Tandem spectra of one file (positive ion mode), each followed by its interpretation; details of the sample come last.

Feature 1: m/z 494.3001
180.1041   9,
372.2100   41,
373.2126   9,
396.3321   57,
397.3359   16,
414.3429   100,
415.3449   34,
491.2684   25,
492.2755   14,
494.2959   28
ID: Best ion formula, uncertain: C27H44NO5S+. This scan alone may not settle the call. Much of the strong signal is not assigned to this ion. Observed at 252 s.

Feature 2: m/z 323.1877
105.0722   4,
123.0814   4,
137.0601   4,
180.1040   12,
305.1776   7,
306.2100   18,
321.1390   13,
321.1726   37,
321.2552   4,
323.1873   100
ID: Best ion formula, uncertain: C16H28NaO5+. This scan alone may not settle the call. Observed at 257 s.

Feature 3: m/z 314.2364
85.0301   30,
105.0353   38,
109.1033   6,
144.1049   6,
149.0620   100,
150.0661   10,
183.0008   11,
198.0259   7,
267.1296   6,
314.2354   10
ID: By mass alone: 109.1033 C8H13+, 85.0301 C4H5O2+. Observed at 262 s.

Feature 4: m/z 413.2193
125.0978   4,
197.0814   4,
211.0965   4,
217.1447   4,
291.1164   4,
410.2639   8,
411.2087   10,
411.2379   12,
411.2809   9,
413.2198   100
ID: Best ion formula, uncertain: C19H34NaO8+. This ion alone may not settle the call. Observed at 262 s.

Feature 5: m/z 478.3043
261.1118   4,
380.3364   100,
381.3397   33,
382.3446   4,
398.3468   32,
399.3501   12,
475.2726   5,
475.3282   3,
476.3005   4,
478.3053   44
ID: Tentative formulas, best first: C27H45NO4P+ (77% of fragment height). The first would be C27H44NO4P as [M+H]+. If C27H45NO4P+: main product ions: 398.3468 C27H44NO+, 380.3364 C27H42N+. Observed at 263 s.

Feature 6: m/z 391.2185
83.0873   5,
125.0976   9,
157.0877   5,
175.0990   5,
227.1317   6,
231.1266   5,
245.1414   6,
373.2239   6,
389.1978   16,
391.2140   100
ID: By mass alone: 83.0873 C6H11+. Observed at 265 s.

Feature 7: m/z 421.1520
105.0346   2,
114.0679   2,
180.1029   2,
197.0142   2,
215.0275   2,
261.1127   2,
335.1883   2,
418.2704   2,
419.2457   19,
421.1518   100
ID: Best ion formula, uncertain: C19H26NaO9+. This ion alone may not settle the call. Observed at 268 s.

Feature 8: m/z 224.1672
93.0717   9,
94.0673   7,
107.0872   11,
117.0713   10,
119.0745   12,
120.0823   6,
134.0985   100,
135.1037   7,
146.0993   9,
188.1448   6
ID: Best ion formula, uncertain: C13H22NO2+. This scan alone may not settle the call. (p = 0.62). Observed at 270 s.
Assigned peaks: 93.0717 C7H9+; 107.0872 C8H11+; 117.0713 C9H9+; 120.0823 C8H10N+; 134.0985 C9H12N+ (loss of C4H10O2); 188.1448 C13H18N+ (loss of 2 H2O)

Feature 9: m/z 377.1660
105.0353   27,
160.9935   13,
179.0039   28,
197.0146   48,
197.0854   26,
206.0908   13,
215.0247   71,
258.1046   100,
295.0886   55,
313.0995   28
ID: Tentative formulas, best first: C18H25N4O3S+ (100% of fragment height). Observed at 275 s.

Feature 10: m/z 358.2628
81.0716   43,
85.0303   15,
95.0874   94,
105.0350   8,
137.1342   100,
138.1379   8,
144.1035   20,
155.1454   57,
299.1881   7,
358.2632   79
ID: Ion C19H36NO5+, likely [M+H]+ of C19H35NO5; structure open. (p = 0.78). Observed at 276 s.
Assigned peaks: 81.0716 C6H9+; 85.0303 C4H5O2+; 95.0874 C7H11+; 105.0350 C7H5O+; 137.1342 C10H17+; 144.1035 C7H14NO2+; 299.1881 C16H27O5+ (loss of C3H9N); 358.2632 precursor

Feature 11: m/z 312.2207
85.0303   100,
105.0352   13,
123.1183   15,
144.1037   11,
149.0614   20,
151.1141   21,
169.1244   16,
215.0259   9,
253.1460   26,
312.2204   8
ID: Likely the lipid CAR 10:2 (C17H29NO4, [M+H]+). (p = 0.72). Observed at 276 s.
Assigned peaks: 85.0303 C4H5O2+; 105.0352 C7H5O+; 123.1183 C9H15+; 144.1037 C7H14NO2+; 149.0614 C9H9O2+; 169.1244 C10H17O2+; 253.1460 C14H21O4+ (loss of C3H9N); 312.2204 precursor

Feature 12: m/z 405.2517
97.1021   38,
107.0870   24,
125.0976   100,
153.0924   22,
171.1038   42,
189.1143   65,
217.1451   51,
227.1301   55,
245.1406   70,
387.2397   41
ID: Best ion formula, uncertain: C20H37O8+. Observed at 280 s.
Assigned peaks: 97.1021 C7H13+; 107.0870 C8H11+; 125.0976 C8H13O+; 153.0924 C9H13O2+; 171.1038 C9H15O3+; 189.1143 C9H17O4+; 217.1451 C11H21O4+; 227.1301 C12H19O4+; 245.1406 C12H21O5+; 387.2397 C20H35O7+ (loss of H2O)

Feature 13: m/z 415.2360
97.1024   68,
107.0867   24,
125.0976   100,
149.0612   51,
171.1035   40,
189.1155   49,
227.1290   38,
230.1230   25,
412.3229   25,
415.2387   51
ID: Best ion formula, uncertain: C21H35O8+. (p = 0.76). Observed at 286 s.
Assigned peaks: 97.1024 C7H13+; 107.0867 C8H11+; 125.0976 C8H13O+; 149.0612 C9H9O2+; 171.1035 C9H15O3+; 227.1290 C12H19O4+

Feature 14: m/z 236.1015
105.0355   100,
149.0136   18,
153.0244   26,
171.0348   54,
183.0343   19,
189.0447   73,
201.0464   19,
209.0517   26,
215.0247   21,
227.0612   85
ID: Unknown. Observed at 286 s.

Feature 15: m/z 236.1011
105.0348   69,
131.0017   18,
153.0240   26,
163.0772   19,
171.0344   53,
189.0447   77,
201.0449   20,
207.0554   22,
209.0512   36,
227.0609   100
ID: Unknown. Observed at 288 s.

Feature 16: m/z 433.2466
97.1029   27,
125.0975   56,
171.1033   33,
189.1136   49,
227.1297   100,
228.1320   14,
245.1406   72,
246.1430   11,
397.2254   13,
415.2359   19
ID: Likely magnesium adduct ion: MgC18H39N3O5S+. (p = 0.54). Observed at 288 s.

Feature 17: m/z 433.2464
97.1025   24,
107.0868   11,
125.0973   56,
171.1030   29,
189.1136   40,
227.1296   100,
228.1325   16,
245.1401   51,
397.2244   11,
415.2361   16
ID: Likely magnesium adduct ion: MgC18H39N3O5S+. (p = 0.54). Observed at 289 s.

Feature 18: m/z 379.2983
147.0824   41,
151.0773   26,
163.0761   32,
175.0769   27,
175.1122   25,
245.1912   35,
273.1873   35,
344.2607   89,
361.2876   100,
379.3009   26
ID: Ion C22H39N2O3+, likely [M+H]+ of C22H38N2O3; structure open. (p = 0.77). Observed at 289 s.
Assigned peaks: 147.0824 C10H11O+; 151.0773 C9H11O2+; 163.0761 C10H11O2+; 175.0769 C11H11O2+; 175.1122 C12H15O+; 245.1912 C17H25O+; 344.2607 C22H34NO2+ (loss of H2O + NH3); 361.2876 C22H37N2O2+ (loss of H2O)

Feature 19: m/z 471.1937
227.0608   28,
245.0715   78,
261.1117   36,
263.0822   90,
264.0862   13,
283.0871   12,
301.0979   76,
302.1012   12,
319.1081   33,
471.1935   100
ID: Tentative formulas, best first: C25H31N2O5S+ (94% of fragment height). Observed at 289 s.

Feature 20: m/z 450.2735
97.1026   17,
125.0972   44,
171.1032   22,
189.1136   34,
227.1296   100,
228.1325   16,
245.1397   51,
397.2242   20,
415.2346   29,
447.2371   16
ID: Best ion formula, uncertain: C21H40NO9+. Observed at 291 s.
Assigned peaks: 97.1026 C7H13+; 125.0972 C8H13O+; 171.1032 C9H15O3+; 189.1136 C9H17O4+; 227.1296 C12H19O4+; 245.1397 C12H21O5+; 397.2242 C21H33O7+ (loss of 2 H2O + NH3); 415.2346 C21H35O8+ (loss of H2O + NH3)

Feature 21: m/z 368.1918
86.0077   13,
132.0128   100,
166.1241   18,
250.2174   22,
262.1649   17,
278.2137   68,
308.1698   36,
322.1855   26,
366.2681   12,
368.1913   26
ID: Ion C19H30NO4S+, likely [M+H]+ of C19H29NO4S; structure open. (p = 0.85). Observed at 292 s.
Assigned peaks: 86.0077 C3H4NS+; 132.0128 C4H6NO2S+; 166.1241 C10H16NO+; 250.2174 C16H28NO+; 262.1649 C16H24NS+; 278.2137 C17H28NO2+ (loss of C2H2O2S); 308.1698 C17H26NO2S+ (loss of C2H4O2); 322.1855 C18H28NO2S+ (loss of CH2O2); 368.1913 precursor

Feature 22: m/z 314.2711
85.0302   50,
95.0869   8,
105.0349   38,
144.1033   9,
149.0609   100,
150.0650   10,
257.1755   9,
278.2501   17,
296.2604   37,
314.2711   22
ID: The ion is C18H36NO3+. (p = 1.00). Observed at 292 s.
Assigned peaks: 85.0302 C4H5O2+; 95.0869 C7H11+; 105.0349 C7H5O+; 278.2501 C18H32NO+ (loss of 2 H2O); 296.2604 C18H34NO2+ (loss of H2O); 314.2711 precursor

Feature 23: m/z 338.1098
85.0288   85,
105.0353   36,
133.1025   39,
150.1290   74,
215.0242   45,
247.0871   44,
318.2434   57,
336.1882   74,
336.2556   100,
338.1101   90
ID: By mass alone: 150.1290 C10H16N+. Observed at 295 s.

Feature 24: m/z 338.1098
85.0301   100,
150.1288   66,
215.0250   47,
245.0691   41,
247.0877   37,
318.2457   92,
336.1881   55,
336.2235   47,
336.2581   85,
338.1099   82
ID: By mass alone: 150.1288 C10H16N+, 85.0301 C4H5O2+. Observed at 297 s.

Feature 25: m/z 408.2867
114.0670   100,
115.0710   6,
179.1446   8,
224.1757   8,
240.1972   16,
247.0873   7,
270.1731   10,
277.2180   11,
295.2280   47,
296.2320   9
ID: Tentative formulas, best first: C22H38N3O4+ (71% of fragment height). Observed at 299 s.

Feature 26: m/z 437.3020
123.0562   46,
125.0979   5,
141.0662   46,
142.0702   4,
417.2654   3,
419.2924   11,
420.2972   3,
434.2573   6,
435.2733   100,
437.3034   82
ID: Losses from the precursor: H2O to 419.2924. By mass alone: 125.0979 C8H13O+. Observed at 299 s.

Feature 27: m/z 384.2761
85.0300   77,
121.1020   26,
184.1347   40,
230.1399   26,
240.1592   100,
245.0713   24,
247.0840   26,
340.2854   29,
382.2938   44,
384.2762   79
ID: Best ion formula, uncertain: C21H38NO5+. (p = 0.86). Observed at 300 s.
Assigned peaks: 85.0300 C4H5O2+; 121.1020 C9H13+; 184.1347 C10H18NO2+; 230.1399 C11H20NO4+; 240.1592 C13H22NO3+; 340.2854 C20H38NO3+ (loss of CO2); 384.2762 precursor

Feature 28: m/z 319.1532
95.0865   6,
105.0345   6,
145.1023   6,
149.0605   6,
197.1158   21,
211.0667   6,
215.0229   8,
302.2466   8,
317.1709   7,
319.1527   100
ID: Best ion formula, uncertain: C16H24NaO5+. The call may need more than this one scan. Observed at 302 s.

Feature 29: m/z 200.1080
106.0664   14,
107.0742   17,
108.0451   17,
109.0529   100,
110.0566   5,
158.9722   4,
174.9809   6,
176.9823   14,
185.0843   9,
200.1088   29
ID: [M+H]+ of C13H13NO; a weak lead is 3-(4-methylanilino)phenol, Cc1ccc(Nc2cccc(O)c2)cc1 or something close to it. Class: Benzene and substituted derivatives. (p = 0.50). Observed at 303 s.
Assigned peaks: 106.0664 C7H8N+ (loss of C6H6O); 108.0451 C6H6NO+ (loss of C7H8); 200.1088 precursor

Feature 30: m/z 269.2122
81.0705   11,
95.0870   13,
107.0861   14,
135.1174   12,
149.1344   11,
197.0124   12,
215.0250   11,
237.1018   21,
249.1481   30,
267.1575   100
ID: By mass alone: 149.1344 C11H17+, 95.0870 C7H11+. Observed at 306 s.

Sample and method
Organism or sample type: Homo sapiens
MS platform: impact
Method: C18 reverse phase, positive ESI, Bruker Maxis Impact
Extract: methanol-water (1:1)
Clinical group: healthy
Material: feces
Title: SEED Grants - - Fecal
MassIVE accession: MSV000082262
